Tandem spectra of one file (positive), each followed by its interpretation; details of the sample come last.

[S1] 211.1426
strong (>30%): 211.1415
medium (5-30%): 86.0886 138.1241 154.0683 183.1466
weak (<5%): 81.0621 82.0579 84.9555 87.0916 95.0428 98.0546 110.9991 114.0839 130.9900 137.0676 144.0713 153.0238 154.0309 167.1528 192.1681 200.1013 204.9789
Losses from the precursor: CO to 183.1466, CO2 to 167.1528. No confident formula. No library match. Retention 0.8 min.

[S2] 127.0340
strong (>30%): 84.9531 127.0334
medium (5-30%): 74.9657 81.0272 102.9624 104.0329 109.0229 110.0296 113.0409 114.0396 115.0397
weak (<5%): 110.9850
Losses from the precursor: H2O to 109.0229, CH2O2 to 81.0272. No confident formula. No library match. Retention 0.6 min.

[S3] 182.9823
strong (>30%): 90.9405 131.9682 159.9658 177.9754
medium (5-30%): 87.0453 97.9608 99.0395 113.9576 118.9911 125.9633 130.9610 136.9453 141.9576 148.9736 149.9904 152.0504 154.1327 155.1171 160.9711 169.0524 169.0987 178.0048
Reads as inorganic or metal-containing ion. This scan alone may not settle the call. Confidence 0.78. Retention 1.0 min.

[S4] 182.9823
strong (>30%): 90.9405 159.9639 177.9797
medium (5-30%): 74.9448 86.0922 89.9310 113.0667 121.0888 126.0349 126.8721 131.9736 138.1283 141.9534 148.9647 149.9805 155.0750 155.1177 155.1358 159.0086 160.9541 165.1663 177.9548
Reads as inorganic or metal-containing ion. This scan alone may not settle the call. Confidence 0.78. Retention 0.7 min.

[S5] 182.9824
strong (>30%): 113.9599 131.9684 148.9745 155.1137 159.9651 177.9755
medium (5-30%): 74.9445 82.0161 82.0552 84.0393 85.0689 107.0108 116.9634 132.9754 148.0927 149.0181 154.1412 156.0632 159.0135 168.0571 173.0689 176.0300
Reads as inorganic or metal-containing ion. This scan alone may not settle the call. Confidence 0.77. Retention 0.7 min.

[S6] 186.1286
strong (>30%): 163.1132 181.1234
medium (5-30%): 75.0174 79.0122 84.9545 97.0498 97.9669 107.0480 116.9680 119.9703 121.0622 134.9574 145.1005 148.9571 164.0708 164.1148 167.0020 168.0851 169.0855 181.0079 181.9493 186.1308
No confident formula. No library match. Retention 0.7 min.

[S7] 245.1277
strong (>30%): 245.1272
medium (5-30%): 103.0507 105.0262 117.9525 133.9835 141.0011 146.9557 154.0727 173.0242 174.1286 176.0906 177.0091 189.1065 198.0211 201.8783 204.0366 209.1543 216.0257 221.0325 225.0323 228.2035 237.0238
The ion is C14H17N2O2+. This scan alone may not settle the call. Some main peaks are unassigned, so the spectrum may be mixed. Retention 0.7 min.

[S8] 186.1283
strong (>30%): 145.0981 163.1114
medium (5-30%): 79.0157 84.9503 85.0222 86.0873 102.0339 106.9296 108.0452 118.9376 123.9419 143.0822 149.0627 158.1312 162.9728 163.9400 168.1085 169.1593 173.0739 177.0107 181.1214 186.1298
No confident formula. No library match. Retention 1.2 min.

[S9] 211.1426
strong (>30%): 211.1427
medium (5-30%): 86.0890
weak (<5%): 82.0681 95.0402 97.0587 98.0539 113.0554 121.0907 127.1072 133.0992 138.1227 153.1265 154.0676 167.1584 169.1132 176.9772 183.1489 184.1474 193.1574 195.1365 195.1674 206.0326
The ion is C11H19N2O2+. This scan alone may not settle the call. Retention 0.8 min.

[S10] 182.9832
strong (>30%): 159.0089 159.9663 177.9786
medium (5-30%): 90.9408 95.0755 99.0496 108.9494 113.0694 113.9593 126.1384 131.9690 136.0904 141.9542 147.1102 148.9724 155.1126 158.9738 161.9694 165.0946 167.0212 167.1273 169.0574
Reads as inorganic or metal-containing ion. This scan alone may not settle the call. Confidence 0.77. Retention 0.6 min.

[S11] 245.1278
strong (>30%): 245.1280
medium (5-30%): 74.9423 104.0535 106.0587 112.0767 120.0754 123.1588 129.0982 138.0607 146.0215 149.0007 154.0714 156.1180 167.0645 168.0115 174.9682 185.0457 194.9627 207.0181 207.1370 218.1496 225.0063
Best ion formula, uncertain: C14H17N2O2+. Some main peaks are unassigned, so the spectrum may be mixed. Retention 0.7 min.

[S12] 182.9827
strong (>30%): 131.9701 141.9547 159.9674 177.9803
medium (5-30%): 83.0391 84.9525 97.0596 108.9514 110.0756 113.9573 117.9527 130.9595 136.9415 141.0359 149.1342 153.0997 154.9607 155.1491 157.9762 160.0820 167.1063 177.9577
Reads as inorganic or metal-containing ion. This scan alone may not settle the call. Confidence 0.71. Retention 0.9 min.

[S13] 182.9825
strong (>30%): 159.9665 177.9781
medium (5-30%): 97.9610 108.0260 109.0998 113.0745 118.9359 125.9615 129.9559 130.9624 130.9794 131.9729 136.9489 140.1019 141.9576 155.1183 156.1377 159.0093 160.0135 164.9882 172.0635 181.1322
Reads as inorganic or metal-containing ion. This scan alone may not settle the call. Confidence 0.71. Retention 0.6 min.

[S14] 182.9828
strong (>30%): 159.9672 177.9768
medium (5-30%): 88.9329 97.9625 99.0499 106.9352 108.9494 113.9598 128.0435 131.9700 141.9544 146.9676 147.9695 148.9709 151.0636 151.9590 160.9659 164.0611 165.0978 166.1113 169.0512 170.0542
Reads as inorganic or metal-containing ion. This scan alone may not settle the call. Confidence 0.78. Retention 0.6 min.

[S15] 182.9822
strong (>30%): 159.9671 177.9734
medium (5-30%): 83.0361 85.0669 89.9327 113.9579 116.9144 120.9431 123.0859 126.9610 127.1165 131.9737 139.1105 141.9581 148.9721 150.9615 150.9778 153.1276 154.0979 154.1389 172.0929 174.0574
Reads as inorganic or metal-containing ion. This scan alone may not settle the call. Confidence 0.78. Retention 1.1 min.

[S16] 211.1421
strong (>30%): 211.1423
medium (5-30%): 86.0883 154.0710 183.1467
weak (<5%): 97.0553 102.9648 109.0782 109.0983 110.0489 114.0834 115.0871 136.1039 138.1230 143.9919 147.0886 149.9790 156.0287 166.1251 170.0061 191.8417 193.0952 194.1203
Losses from the precursor: CO to 183.1467. No confident formula. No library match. Retention 1.2 min.

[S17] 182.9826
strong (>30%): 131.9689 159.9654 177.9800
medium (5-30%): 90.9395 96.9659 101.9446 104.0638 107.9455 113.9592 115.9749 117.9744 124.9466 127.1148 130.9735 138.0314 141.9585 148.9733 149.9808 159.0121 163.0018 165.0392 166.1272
Reads as inorganic or metal-containing ion. This scan alone may not settle the call. Confidence 0.75. Retention 0.5 min.

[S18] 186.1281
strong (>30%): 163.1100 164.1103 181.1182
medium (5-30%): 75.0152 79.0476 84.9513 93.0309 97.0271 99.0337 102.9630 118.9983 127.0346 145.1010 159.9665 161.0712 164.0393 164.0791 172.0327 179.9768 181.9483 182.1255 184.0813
No confident formula. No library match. Retention 1.3 min.

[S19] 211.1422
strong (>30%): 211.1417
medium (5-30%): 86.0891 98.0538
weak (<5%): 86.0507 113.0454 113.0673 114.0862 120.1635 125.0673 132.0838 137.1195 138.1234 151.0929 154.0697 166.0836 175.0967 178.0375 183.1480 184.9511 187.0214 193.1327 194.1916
Losses from the precursor: C2H7N to 166.0836. The ion is C11H19N2O2+. This scan alone may not settle the call. Retention 1.1 min.

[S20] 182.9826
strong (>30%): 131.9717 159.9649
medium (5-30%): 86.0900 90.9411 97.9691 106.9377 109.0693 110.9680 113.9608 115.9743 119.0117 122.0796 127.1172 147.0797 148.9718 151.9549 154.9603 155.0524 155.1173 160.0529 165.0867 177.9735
Reads as inorganic or metal-containing ion. This scan alone may not settle the call. Confidence 0.78. Retention 1.2 min.

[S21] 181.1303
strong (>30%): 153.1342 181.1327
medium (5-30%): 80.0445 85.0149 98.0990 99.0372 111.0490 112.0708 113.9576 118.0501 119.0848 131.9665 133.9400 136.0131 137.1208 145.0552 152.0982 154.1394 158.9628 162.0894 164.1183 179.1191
Losses from the precursor: CO to 153.1342. No confident formula. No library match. Retention 1.3 min.

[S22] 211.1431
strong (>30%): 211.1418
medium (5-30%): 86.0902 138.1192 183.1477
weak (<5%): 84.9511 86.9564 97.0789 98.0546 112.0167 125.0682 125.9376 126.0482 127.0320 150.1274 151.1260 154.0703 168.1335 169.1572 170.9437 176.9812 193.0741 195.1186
Losses from the precursor: CO to 183.1477. The ion is C11H19N2O2+. This scan alone may not settle the call. Retention 0.9 min.

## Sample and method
Acquired on: maXis
Sample: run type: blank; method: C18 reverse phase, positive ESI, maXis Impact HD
Title: HMP cultures full set
